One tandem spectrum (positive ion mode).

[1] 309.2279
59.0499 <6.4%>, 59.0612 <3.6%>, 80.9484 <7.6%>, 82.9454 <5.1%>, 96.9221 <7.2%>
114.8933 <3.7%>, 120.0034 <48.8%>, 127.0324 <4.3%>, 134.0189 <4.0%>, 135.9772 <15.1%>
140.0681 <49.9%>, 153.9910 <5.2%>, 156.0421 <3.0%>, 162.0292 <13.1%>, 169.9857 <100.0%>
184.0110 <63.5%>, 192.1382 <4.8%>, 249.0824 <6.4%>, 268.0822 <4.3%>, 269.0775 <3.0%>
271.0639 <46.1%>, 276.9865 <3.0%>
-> The ion is C15H33O6+. A better scan would help confirm this. Some main peaks are unassigned, so the spectrum may be mixed. Retention time: 0.6 min.

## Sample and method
Species: Bathymodiolus brooksi
Acquired on: Q Exactive
Study design: Gill tissue from different Bathymodiolus mussel species was extracted to profile lipids and secondary metabolites by LC-MS/MS. The design compares species, with several individuals per species.
Preparation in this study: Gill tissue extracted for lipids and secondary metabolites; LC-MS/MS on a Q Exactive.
Sample metadata: material: gill tissue
Title: Bathymodiolus comp
